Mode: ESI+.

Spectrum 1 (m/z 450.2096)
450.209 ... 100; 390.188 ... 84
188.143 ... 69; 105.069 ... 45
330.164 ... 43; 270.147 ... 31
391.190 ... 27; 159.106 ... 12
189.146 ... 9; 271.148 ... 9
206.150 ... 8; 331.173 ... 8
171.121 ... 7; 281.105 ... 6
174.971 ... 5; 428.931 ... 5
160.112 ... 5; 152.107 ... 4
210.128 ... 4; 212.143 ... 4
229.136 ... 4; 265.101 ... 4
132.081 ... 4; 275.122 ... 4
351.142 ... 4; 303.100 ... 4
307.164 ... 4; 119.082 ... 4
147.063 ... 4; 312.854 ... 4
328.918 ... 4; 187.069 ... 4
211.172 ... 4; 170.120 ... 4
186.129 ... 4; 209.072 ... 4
Neutral losses: C2H4O2 to 390.188, C6H12O6 to 270.147. Fragments with one fitting formula: 152.107 C9H14NO+, 105.069 C8H9+. Elutes at 428 s.

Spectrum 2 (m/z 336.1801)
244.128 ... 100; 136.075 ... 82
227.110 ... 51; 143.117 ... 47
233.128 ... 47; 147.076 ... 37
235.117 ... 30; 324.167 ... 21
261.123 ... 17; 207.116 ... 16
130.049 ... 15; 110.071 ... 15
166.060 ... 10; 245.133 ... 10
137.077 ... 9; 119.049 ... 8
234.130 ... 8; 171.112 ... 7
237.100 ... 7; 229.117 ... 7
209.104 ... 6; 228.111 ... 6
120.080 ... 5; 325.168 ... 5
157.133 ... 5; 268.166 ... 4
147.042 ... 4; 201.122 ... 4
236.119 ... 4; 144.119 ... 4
Ion C18H26NO5+, likely [M+H]+ of C18H25NO5; structure open. Elutes at 240 s.

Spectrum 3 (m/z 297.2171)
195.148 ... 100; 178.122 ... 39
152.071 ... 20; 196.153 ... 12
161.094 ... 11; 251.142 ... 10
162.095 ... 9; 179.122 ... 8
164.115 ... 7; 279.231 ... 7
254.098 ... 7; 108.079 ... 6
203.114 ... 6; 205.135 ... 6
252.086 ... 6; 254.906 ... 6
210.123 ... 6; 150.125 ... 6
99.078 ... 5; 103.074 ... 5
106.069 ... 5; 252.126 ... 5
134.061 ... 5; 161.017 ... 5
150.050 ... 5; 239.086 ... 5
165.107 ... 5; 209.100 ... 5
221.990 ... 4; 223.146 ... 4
Ion C16H29N2O3+, likely [M+H]+ of C16H28N2O3; structure open. Elutes at 408 s.
Assigned peaks: m/z 161.094 C11H13O+; m/z 178.122 C11H16NO+; m/z 195.148 C11H19N2O+

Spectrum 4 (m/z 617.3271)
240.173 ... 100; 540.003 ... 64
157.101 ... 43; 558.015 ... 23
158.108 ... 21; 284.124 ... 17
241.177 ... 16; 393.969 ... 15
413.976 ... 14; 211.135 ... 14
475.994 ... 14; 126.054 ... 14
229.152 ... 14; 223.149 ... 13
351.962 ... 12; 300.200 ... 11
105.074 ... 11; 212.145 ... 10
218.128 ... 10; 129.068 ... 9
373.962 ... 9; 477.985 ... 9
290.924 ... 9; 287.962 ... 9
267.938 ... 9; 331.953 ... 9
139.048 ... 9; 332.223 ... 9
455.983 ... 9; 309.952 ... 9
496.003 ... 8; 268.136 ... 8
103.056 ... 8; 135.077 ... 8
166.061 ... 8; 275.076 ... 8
Fragments with one fitting formula: 157.101 C12H13+, 126.054 C6H8NO2+. Elutes at 447 s.

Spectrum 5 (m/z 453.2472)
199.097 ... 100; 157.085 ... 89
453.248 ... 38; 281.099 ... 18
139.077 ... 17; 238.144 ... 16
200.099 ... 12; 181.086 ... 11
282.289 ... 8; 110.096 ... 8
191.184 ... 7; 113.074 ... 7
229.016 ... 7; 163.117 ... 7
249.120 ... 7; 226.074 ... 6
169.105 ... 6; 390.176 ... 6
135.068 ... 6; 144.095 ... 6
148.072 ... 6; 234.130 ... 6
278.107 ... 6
Fragments with one fitting formula: 157.085 C8H13O3+, 110.096 C7H12N+. Elutes at 517 s.

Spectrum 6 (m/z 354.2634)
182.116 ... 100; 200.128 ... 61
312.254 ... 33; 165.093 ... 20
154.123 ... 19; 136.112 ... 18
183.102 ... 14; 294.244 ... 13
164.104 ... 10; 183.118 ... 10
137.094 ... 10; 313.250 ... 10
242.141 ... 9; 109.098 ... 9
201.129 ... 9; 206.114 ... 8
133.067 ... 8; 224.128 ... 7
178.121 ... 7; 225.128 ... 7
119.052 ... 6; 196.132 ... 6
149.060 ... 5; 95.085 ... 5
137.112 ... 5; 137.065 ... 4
Tentative composition C20H36NO4+. The call may need more than this one scan. Elutes at 506 s.

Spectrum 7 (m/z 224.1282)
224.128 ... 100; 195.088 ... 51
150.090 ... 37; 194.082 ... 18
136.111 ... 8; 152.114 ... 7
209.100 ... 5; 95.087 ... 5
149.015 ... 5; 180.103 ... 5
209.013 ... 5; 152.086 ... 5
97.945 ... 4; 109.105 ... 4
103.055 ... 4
Tentative composition C12H18NO3+. The call may need more than this one scan. Elutes at 366 s.
Assigned peaks: m/z 136.111 C9H14N+; m/z 150.090 C9H12NO+; m/z 195.088 C10H13NO3+•; m/z 224.128 precursor

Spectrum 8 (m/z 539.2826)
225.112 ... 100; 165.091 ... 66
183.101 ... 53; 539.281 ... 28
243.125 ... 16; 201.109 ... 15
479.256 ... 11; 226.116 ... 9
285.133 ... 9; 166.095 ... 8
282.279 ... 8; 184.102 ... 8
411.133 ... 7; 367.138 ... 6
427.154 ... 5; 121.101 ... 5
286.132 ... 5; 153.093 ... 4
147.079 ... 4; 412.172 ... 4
Ion C26H44NaO10+, likely [M+Na]+ of C26H44O10; structure open. Likely class: Carboxylic acids and derivatives. Elutes at 518 s.
Assigned peaks: m/z 121.101 C9H13+; m/z 147.079 C10H11O+; m/z 165.091 C10H13O2+; m/z 183.101 C10H15O3+; m/z 201.109 C8H18NaO4+; m/z 285.133 C14H21O6+; m/z 539.281 precursor

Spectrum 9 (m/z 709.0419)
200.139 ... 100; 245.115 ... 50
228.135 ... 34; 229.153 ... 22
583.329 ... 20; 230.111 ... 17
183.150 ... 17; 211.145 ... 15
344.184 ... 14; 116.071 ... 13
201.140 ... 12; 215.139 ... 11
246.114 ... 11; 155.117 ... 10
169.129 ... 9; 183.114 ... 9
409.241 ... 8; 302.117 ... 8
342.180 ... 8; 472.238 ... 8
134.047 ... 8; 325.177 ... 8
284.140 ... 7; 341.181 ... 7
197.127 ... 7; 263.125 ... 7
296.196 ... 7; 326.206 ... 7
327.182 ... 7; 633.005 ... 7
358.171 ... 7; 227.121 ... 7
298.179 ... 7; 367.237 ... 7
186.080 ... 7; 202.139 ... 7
Fragments with one fitting formula: 116.071 C5H10NO2+. Elutes at 321 s.

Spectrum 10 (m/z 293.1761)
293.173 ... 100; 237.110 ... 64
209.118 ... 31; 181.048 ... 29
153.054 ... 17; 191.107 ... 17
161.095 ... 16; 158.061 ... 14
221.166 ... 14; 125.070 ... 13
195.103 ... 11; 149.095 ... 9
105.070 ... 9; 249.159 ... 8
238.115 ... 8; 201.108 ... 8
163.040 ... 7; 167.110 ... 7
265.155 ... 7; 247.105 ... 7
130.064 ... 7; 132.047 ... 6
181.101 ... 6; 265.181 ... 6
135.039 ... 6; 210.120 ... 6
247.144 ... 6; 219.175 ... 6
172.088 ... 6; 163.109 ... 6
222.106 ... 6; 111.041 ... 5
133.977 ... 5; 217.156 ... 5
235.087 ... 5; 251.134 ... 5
Fragments with one fitting formula: 130.064 C9H8N+, 105.070 C8H9+. Elutes at 509 s.

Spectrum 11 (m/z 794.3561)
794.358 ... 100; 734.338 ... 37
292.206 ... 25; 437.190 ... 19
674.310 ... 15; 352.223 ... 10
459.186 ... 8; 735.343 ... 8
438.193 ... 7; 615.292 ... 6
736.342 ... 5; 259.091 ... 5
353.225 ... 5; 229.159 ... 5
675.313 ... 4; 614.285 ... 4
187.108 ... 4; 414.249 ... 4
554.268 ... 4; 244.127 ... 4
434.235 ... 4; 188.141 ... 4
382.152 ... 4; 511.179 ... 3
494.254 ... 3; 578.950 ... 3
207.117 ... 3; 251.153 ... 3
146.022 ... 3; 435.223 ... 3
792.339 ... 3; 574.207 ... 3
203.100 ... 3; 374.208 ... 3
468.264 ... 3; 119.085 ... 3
Fragments with one fitting formula: 119.085 C9H11+. Elutes at 456 s.

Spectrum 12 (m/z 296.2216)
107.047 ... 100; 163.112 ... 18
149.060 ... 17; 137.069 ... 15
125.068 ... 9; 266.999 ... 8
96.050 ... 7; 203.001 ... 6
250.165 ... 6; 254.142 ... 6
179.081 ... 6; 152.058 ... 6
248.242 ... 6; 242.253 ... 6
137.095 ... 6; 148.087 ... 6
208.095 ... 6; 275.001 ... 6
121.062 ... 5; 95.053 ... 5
Tentative composition C17H30NO3+. Some main peaks are unassigned, so the spectrum may be mixed. Elutes at 481 s.

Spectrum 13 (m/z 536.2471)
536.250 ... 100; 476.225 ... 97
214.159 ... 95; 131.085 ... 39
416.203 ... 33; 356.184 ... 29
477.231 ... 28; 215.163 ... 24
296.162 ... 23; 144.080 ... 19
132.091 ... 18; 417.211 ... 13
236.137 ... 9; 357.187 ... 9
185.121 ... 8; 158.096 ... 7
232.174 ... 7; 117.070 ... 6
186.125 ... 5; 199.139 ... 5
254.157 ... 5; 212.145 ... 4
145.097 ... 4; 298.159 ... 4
Neutral losses: C2H4O2 to 476.225, C6H12O6 to 356.184. Fragments with one fitting formula: 158.096 C11H12N+, 144.080 C10H10N+, 131.085 C10H11+, 117.070 C9H9+. Elutes at 438 s.

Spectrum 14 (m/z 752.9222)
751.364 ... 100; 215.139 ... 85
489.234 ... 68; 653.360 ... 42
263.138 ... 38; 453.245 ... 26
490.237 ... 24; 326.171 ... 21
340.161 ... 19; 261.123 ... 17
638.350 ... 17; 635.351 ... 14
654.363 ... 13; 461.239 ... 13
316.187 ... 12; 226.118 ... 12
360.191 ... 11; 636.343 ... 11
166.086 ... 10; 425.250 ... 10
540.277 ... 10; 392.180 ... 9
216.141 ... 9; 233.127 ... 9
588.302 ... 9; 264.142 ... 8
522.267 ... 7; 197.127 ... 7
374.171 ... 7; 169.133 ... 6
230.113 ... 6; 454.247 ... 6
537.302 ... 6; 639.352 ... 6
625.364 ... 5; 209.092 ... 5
Fragments with one fitting formula: 169.133 C9H17N2O+, 166.086 C9H12NO2+. Elutes at 281 s.

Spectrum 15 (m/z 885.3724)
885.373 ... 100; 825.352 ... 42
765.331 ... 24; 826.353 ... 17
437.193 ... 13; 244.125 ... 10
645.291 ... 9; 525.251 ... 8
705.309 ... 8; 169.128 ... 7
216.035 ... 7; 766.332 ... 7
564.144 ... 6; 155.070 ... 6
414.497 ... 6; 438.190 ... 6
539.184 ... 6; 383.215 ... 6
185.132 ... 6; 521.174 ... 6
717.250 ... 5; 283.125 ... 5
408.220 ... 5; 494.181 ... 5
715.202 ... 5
Neutral losses: C6H12O6 to 705.309. Fragments with one fitting formula: 155.070 C8H11O3+. Elutes at 457 s.

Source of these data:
Species: Cutibacterium acnes
Instrument: maXis
Medium: BHI broth, anaerobic
Extract: methanol-water (4:1)
Material: culture supernatant
Treatment: monoculture
Strain: KPA171202
Time: day 8
Project: C.acnes and S.aureus BHI coculture
